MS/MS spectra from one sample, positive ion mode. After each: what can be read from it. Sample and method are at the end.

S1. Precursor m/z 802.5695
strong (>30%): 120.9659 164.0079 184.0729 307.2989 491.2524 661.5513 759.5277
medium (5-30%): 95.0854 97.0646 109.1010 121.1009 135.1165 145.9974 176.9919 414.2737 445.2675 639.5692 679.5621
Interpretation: Ion formula probably C45H82NNaO7P+. Class: Glycerophospholipids. Estimated probability 0.88. RT = 59.6 min.
Assigned peaks: 95.0854 C7H11+; 97.0646 C6H9O+; 109.1010 C8H13+; 121.1009 C9H13+; 135.1165 C10H15+; 145.9974 C2H6NNaO3P+; 164.0079 C2H8NNaO4P+; 176.9919 C3H7NaO5P+; 307.2989 C21H39O+; 414.2737 C20H42NNaO4P+; 445.2675 C21H43NaO6P+; 491.2524 C25H41NaO6P+; 661.5513 C43H74NaO3+; 759.5277 C43H77NaO7P+

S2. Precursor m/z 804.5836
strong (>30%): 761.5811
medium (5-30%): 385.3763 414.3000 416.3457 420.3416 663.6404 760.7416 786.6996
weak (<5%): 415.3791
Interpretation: Ion formula probably C47H83NO7P+. Class: Glycerophospholipids. This scan alone may not settle the call. Estimated probability 0.86. RT = 59.7 min.
Assigned peaks: 414.3000 C26H40NO3+; 415.3791 C25H51O4+; 761.5811 C46H82O6P+

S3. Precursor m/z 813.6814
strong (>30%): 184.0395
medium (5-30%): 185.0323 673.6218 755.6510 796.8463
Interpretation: Ion formula probably C47H94N2O6P+. Estimated probability 0.55. RT = 59.8 min.
Assigned peaks: 184.0395 C11H6NO2+; 185.0323 C3H10N2O5P+

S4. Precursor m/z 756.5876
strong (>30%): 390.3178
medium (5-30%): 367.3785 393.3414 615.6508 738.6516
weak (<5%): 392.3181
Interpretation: Ion formula probably C43H83NO7P+. This scan alone may not settle the call. RT = 59.8 min

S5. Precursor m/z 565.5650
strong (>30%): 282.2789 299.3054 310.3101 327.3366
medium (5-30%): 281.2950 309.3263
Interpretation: [M+H]+ of C36H72N2O2; probably N-[2-(hexadecanoylamino)ethyl]octadecanamide, CCCCCCCCCCCCCCCCCC(=O)NCCNC(=O)CCCCCCCCCCCCCCC or a near isomer. Class: Fatty Acyls. Estimated probability 0.73. RT = 59.8 min.
Assigned peaks: 281.2950 C18H37N2+; 282.2789 C18H36NO+; 299.3054 C18H39N2O+; 309.3263 C20H41N2+; 310.3101 C20H40NO+; 327.3366 C20H43N2O+
Ranked candidates for C36H72N2O2 [M+H]+: N-[2-(hexadecanoylamino)ethyl]octadecanamide, CCCCCCCCCCCCCCCCCC(=O)NCCNC(=O)CCCCCCCCCCCCCCC, p=0.73; none of these, p=0.27

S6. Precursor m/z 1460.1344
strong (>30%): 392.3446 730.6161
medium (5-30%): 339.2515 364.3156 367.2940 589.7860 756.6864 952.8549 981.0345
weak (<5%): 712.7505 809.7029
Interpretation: Ion formula probably C82H161N2O14P2+. Another ion of the same compound would help confirm this. Much of the strong signal is not assigned to this ion. RT = 59.9 min

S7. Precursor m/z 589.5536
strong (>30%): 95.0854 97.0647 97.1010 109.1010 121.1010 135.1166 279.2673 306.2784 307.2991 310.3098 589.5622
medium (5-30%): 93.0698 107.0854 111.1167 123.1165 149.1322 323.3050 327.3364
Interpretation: Ion formula probably C39H73O3+. Estimated probability 0.59. RT = 59.9 min.
Assigned peaks: 93.0698 C7H9+; 95.0854 C7H11+; 97.0647 C6H9O+; 97.1010 C7H13+; 107.0854 C8H11+; 109.1010 C8H13+; 111.1167 C8H15+; 121.1010 C9H13+; 123.1165 C9H15+; 135.1166 C10H15+; 149.1322 C11H17+; 279.2673 C19H35O+; 307.2991 C21H39O+

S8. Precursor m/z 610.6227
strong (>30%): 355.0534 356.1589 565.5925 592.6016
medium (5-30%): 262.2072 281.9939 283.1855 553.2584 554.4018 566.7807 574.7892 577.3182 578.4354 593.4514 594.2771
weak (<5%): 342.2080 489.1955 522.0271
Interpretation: Likely siloxane background ion. This scan alone may not settle the call. Estimated probability 0.93. RT = 59.9 min

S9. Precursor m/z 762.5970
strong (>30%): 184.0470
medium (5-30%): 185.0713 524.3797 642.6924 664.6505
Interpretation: Ion formula probably C42H85NO8P+. Much of the strong signal is not assigned to this ion. RT = 59.9 min

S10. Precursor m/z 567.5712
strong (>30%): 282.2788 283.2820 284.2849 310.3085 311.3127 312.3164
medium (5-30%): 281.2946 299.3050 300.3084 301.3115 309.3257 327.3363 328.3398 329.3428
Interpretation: Composition C36H73N2O2+; not identified further. The selected precursor is its M+2 isotope peak. RT = 60.0 min

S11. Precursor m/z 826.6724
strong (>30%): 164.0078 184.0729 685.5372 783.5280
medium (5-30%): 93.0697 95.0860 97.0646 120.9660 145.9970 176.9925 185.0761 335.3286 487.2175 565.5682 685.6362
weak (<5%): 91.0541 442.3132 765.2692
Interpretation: Low-mass fragments fit 97.0646 C6H9O+, 95.0860 C7H11+, 93.0697 C7H9+. RT = 60.0 min

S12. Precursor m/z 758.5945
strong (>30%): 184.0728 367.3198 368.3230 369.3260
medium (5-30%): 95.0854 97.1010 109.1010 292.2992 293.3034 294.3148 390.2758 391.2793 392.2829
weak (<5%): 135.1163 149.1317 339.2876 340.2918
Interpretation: Low-mass fragments fit 109.1010 C8H13+, 97.1010 C7H13+, 95.0854 C7H11+. RT = 60.1 min

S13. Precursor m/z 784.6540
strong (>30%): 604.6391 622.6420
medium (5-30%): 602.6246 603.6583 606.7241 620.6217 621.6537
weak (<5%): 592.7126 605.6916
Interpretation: Ion formula probably C46H88NO8+. The selected precursor is its M+2 isotope peak. Estimated probability 0.64. RT = 60.2 min

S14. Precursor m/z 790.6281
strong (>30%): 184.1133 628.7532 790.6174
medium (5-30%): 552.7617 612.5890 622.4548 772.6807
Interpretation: Ion formula probably C44H89NO8P+. RT = 60.3 min

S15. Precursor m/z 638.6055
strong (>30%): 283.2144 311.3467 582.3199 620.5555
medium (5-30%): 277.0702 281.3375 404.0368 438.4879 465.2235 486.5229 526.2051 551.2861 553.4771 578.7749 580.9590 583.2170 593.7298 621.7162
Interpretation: Ion formula probably C40H80NO4+. Much of the strong signal is not assigned to this ion. RT = 60.3 min

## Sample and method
Organism: Mus musculus
MS platform: LTQ Orbitrap Velos
Material: brain cortex
Extract: MPLEx chloroform/methanol, lipid phase
Time: 6 days
Strain: C57BL/6J
Treatment: mock (PBS)
Method: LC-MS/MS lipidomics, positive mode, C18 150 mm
Data set: Mouse cortex lipidome response to West Nile Virus
